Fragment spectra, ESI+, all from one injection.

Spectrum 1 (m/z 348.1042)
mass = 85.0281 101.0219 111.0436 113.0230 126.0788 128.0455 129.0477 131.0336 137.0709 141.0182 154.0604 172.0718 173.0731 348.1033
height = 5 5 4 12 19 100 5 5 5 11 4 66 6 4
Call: [M+H]+ of C12H17N3O9; probably Cc1ncc([N+](=O)[O-])n1CCOC1OC(C(=O)O)C(O)C(O)C1O or a near isomer. It comes off at 46 s.
Chance of each structure for C12H17N3O9 [M+H]+: Cc1ncc([N+](=O)[O-])n1CCOC1OC(C(=O)O)C(O)C(O)C1O 77% | something else 23%
Peak assignments: 348.1033 C12H18N3O9+ (precursor) | 172.0718 C6H10N3O3+ | 141.0182 C6H5O4+ | 137.0709 C7H9N2O+ | 131.0336 C5H7O4+ | 128.0455 C4H6N3O2+ | 113.0230 C5H5O3+ | 85.0281 C4H5O2+

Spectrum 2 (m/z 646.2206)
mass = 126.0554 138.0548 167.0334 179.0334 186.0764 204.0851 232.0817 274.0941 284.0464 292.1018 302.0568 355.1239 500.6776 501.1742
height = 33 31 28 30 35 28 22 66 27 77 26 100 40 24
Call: Low-mass fragments fit 138.0548 C7H8NO2+, 126.0554 C6H8NO2+. It comes off at 47 s.

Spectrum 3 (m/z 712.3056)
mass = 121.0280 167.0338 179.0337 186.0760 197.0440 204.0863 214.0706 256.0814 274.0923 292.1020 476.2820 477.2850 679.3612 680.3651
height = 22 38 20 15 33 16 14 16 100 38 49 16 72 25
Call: No annotation. It comes off at 52 s.

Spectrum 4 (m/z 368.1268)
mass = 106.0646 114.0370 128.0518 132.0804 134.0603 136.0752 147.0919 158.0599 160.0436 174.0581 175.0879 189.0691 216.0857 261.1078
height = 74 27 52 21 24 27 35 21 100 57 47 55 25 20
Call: C16H22N3O5S+; most likely C16H21N3O5S as [M+H]+. No structure assigned. It comes off at 53 s.
Chance of each structure for C16H21N3O5S [M+H]+: CC1(C)SC(C(NC(=O)C(N)c2ccccc2)C(=O)O)NC1C(=O)O 48% | something else 52%
Peak assignments: 216.0857 C9H14NO5+ | 174.0581 C7H12NO2S+ | 158.0599 C10H8NO+ | 147.0919 C9H11N2+ | 136.0752 C8H10NO+ | 134.0603 C8H8NO+ | 132.0804 C9H10N+ | 128.0518 C6H10NS+ | 114.0370 C5H8NS+ | 106.0646 C7H8N+

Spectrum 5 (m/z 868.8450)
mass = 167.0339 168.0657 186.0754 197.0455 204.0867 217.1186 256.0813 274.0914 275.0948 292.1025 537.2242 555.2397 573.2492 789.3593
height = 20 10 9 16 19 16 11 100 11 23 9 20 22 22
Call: Low-mass fragments fit 168.0657 C8H10NO3+. It comes off at 54 s.

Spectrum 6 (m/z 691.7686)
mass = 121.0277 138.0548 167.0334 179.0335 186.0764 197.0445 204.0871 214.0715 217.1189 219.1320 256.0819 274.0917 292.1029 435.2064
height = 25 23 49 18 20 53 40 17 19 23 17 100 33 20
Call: Low-mass fragments fit 138.0548 C7H8NO2+. It comes off at 56 s.

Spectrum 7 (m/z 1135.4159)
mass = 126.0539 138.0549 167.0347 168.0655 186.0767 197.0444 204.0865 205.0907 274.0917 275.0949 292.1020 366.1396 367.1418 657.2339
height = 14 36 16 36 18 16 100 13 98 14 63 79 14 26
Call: Low-mass fragments fit 168.0655 C8H10NO3+, 138.0549 C7H8NO2+. It comes off at 60 s.

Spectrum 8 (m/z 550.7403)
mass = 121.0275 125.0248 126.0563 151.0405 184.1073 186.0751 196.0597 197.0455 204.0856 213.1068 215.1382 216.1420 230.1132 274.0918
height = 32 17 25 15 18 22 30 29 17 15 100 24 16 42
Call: Unknown. It comes off at 61 s.

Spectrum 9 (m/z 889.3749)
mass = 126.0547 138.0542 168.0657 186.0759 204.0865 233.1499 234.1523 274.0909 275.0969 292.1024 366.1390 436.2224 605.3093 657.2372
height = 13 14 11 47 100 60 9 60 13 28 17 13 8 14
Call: Best ion formula, uncertain: C35H61N4O22+. It comes off at 62 s.
Peak assignments: 657.2372 C25H41N2O18+ | 605.3093 C24H49N2O15+ | 436.2224 C25H30N3O4+ | 366.1390 C14H24NO10+ | 292.1024 C11H18NO8+ | 274.0909 C11H16NO7+ | 233.1499 C10H21N2O4+ | 204.0865 C8H14NO5+ | 186.0759 C8H12NO4+ | 168.0657 C8H10NO3+ | 138.0542 C7H8NO2+ | 126.0547 C6H8NO2+

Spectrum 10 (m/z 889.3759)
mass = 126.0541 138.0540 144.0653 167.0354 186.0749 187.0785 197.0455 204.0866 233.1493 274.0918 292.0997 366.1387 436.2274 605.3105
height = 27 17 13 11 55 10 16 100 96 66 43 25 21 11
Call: Best ion formula, uncertain: C35H61N4O22+. It comes off at 64 s.
Peak assignments: 605.3105 C24H49N2O15+ | 366.1387 C14H24NO10+ | 274.0918 C11H16NO7+ | 233.1493 C10H21N2O4+ | 204.0866 C8H14NO5+ | 186.0749 C8H12NO4+ | 144.0653 C6H10NO3+ | 138.0540 C7H8NO2+ | 126.0541 C6H8NO2+

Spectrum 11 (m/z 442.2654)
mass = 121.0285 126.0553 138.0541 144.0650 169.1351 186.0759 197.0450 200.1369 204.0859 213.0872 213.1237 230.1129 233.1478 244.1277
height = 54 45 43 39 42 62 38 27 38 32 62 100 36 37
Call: Best ion formula, uncertain: C20H36N5O6+. This spectrum alone may not be enough to confirm it. It comes off at 72 s.
Peak assignments: 244.1277 C10H18N3O4+ | 230.1129 C9H16N3O4+ | 213.1237 C10H17N2O3+ | 213.0872 C9H13N2O4+ | 204.0859 C8H14NO5+ | 186.0759 C8H12NO4+ | 144.0650 C6H10NO3+ | 138.0541 C7H8NO2+ | 126.0553 C6H8NO2+ | 121.0285 C7H5O2+

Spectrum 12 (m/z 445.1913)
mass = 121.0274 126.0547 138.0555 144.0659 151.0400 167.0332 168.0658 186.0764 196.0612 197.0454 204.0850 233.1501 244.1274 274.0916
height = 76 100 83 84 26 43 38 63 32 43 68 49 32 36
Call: Low-mass fragments fit 168.0658 C8H10NO3+, 144.0659 C6H10NO3+, 138.0555 C7H8NO2+, 126.0547 C6H8NO2+. It comes off at 73 s.

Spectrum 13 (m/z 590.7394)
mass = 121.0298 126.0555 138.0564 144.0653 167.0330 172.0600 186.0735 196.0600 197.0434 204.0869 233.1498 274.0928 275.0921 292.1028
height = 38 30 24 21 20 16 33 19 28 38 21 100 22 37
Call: Low-mass fragments fit 144.0653 C6H10NO3+, 126.0555 C6H8NO2+. It comes off at 74 s.

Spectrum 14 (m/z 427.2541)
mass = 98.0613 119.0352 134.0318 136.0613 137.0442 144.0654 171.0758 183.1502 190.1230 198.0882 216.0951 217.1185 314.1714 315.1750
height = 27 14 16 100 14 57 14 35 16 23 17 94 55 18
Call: Best ion formula, uncertain: C20H35N4O6+. This scan alone may not settle the call. It comes off at 78 s.
Peak assignments: 314.1714 C14H24N3O5+ | 217.1185 C9H17N2O4+ | 198.0882 C10H14O4+• | 190.1230 C12H16NO+ | 171.0758 C7H11N2O3+ | 144.0654 C6H10NO3+ | 137.0442 C4H9O5+ | 119.0352 C5H3N4+

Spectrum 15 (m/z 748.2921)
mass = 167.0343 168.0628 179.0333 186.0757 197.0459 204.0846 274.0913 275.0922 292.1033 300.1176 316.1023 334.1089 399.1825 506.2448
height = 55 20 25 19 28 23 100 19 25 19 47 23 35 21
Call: Tentative formulas, best first: C38H47NNaO13+, score 0.12. It comes off at 81 s.

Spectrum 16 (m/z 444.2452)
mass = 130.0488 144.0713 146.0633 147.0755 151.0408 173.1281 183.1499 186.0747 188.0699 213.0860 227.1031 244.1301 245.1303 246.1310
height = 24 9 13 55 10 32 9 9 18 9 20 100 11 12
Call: C19H34N5O7+; most likely C19H33N5O7 as [M+H]+. No structure assigned. This scan alone may not settle the call. It comes off at 84 s.
Peak assignments: 227.1031 C10H15N2O4+ | 213.0860 C9H13N2O4+ | 188.0699 C11H10NO2+ | 173.1281 C8H17N2O2+ | 147.0755 C5H11N2O3+ | 130.0488 C5H8NO3+

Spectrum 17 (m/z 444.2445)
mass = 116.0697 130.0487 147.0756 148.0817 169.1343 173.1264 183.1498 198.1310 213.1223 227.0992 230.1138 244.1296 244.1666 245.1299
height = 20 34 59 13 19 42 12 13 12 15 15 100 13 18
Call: C19H34N5O7+; most likely C19H33N5O7 as [M+H]+. No structure assigned. This scan alone may not settle the call. It comes off at 86 s.
Peak assignments: 244.1296 C10H18N3O4+ | 230.1138 C9H16N3O4+ | 213.1223 C10H17N2O3+ | 183.1498 C10H19N2O+ | 147.0756 C5H11N2O3+ | 116.0697 C5H10NO2+

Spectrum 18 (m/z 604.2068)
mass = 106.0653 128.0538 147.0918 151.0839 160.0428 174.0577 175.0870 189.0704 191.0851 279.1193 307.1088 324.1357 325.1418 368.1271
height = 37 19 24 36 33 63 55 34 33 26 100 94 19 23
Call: Low-mass fragments fit 147.0918 C9H11N2+, 106.0653 C7H8N+. It comes off at 91 s.

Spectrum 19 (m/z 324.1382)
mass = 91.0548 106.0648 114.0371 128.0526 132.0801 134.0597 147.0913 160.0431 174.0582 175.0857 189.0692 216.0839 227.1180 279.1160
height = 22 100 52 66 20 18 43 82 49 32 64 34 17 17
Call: Likely CC1(C)SC(CNC(=O)C(N)c2ccccc2)NC1C(=O)O (C15H21N3O3S, [M+H]+). It comes off at 92 s.
Chance of each structure for C15H21N3O3S [M+H]+: CC1(C)SC(CNC(=O)C(N)c2ccccc2)NC1C(=O)O 77% | something else 23%
Peak assignments: 279.1160 C14H19N2O2S+ (CH3NO lost) | 227.1180 C14H15N2O+ (CH7NO2S lost) | 216.0839 C13H14NS+ | 189.0692 C7H13N2O2S+ (*NCC1NC(C(=O)O)C(C)(C)S1) | 175.0857 C10H11N2O+ | 174.0582 C7H12NO2S+ (*CC1NC(C(=O)O)C(C)(C)S1) | 160.0431 C6H10NO2S+ (*C1NC(C(=O)O)C(C)(C)S1) | 147.0913 C9H11N2+ | 134.0597 C8H8NO+ (*C(=O)C(N)c1ccccc1) | 132.0801 C9H10N+ | 128.0526 C6H10NS+ | 114.0371 C5H8NS+ | 106.0648 C7H8N+ (*C(N)c1ccccc1) | 91.0548 C7H7+ benzyl/tropylium

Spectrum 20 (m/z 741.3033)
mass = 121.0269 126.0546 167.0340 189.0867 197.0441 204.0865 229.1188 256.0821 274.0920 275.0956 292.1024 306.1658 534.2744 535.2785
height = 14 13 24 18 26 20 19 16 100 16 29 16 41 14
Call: Tentative formulas, best first: C29H49N4O18+, score 0.62. Top candidate: [M+H]+ of C29H48N4O18. Under C29H49N4O18+: peaks explained: 534.2744 C21H44NO14+, 306.1658 C12H24N3O6+, 292.1024 C11H18NO8+, 274.0920 C11H16NO7+, 256.0821 C11H14NO6+, 229.1188 C10H17N2O4+, 204.0865 C8H14NO5+, 197.0441 C9H9O5+, 189.0867 C7H13N2O4+, 126.0546 C6H8NO2+. It comes off at 94 s.

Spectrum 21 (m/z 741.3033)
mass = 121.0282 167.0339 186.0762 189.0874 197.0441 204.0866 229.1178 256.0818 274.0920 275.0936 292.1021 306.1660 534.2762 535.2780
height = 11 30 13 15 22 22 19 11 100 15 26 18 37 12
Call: Tentative formulas, best first: C29H49N4O18+, score 0.64. Top candidate: [M+H]+ of C29H48N4O18. Under C29H49N4O18+: main product ions: 534.2762 C21H44NO14+, 306.1660 C12H24N3O6+, 292.1021 C11H18NO8+, 274.0920 C11H16NO7+, 256.0818 C11H14NO6+, 229.1178 C10H17N2O4+, 204.0866 C8H14NO5+, 197.0441 C9H9O5+, 189.0874 C7H13N2O4+, 186.0762 C8H12NO4+, 121.0282 C7H5O2+. It comes off at 95 s.

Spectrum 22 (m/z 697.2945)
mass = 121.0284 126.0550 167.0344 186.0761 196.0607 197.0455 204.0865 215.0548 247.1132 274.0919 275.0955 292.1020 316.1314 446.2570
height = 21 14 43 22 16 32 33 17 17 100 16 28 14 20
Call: Low-mass fragments fit 126.0550 C6H8NO2+. It comes off at 99 s.

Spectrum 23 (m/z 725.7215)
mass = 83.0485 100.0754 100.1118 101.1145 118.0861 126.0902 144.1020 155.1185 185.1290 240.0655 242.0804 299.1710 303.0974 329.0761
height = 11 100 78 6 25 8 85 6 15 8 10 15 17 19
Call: Low-mass fragments fit 155.1185 C8H15N2O+, 144.1020 C7H14NO2+, 118.0861 C5H12NO2+, 100.1118 C6H14N+. It comes off at 102 s.

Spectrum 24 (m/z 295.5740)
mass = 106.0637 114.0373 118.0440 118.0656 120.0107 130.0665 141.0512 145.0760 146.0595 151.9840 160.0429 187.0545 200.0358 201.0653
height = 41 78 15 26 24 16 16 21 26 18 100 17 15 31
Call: No annotation. It comes off at 104 s.

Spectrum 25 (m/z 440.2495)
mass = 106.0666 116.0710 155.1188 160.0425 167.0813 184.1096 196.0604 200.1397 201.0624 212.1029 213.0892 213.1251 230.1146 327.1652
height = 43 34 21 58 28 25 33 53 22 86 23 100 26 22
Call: C20H34N5O6+; most likely C20H33N5O6 as [M+H]+. No structure assigned. This scan alone may not settle the call. It comes off at 105 s.
Chance of each structure for C20H33N5O6 [M+H]+: CCC(C)C(N)C(=O)N1CCCC1C(=O)NC(CC(N)=O)C(=O)N1CCCC1C(=O)O (in silico) 6% | CC(C)CC(N)C(=O)N1CCCC1C(=O)NC(CC(N)=O)C(=O)N1CCCC1C(=O)O (in silico) 5% | something else 89%
Peak assignments: 327.1652 C14H23N4O5+ | 213.1251 C13H15N3+• | 213.0892 C12H11N3O+• | 212.1029 C9H14N3O3+ | 200.1397 C9H18N3O2+ | 167.0813 C8H11N2O2+ | 116.0710 C5H10NO2+

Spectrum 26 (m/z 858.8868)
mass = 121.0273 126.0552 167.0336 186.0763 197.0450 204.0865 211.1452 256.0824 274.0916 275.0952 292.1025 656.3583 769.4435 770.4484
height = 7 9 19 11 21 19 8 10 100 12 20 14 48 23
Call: Low-mass fragments fit 126.0552 C6H8NO2+. It comes off at 106 s.

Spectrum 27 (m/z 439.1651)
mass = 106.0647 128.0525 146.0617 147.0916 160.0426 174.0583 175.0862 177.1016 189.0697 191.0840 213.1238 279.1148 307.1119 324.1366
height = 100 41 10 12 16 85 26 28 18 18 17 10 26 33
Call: C19H27N4O6S+; most likely C19H26N4O6S as [M+H]+. No structure assigned. This scan alone may not settle the call. It comes off at 109 s.
Peak assignments: 324.1366 C15H22N3O3S+ | 307.1119 C15H19N2O3S+ | 279.1148 C14H19N2O2S+ | 213.1238 C10H17N2O3+ | 191.0840 C7H15N2O2S+ | 177.1016 C10H13N2O+ | 175.0862 C10H11N2O+ | 174.0583 C7H12NO2S+ | 160.0426 C6H10NO2S+ | 147.0916 C9H11N2+ | 128.0525 C6H10NS+ | 106.0647 C7H8N+

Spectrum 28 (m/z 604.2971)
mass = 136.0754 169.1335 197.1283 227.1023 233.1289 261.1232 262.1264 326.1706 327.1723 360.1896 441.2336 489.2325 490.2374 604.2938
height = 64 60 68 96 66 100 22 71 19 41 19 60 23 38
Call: [M+H]+ of C29H41N5O9; probably beta-casochemotide-1, CC(C)C(NC(=O)C1CCCN1C(=O)C(N)Cc1ccc(O)cc1)C(=O)NC(CCC(=O)O)C(=O)N1CCCC1C(=O)O or a near isomer. It comes off at 111 s.
Chance of each structure for C29H41N5O9 [M+H]+: beta-casochemotide-1, CC(C)C(NC(=O)C1CCCN1C(=O)C(N)Cc1ccc(O)cc1)C(=O)NC(CCC(=O)O)C(=O)N1CCCC1C(=O)O 74% | something else 26%
Peak assignments: 604.2938 C29H42N5O9+ (precursor) | 489.2325 C24H33N4O7+ | 441.2336 C20H33N4O7+ | 360.1896 C19H26N3O4+ | 326.1706 C15H24N3O5+ | 261.1232 C14H17N2O3+ | 233.1289 C13H17N2O2+ | 227.1023 C10H15N2O4+ | 197.1283 C10H17N2O2+ | 169.1335 C9H17N2O+ | 136.0754 C8H10NO+

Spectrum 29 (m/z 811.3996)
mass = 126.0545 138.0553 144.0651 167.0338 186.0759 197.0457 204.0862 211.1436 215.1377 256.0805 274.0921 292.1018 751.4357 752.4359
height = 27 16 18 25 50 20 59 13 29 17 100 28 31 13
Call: Low-mass fragments fit 144.0651 C6H10NO3+, 138.0553 C7H8NO2+. It comes off at 113 s.

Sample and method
Species: Mus musculus
Mass spectrometer: impact
Genotype: ApoE knockout
Material: feces
Study: ApoE-Knockout Mice Hypoxia Antibiotics
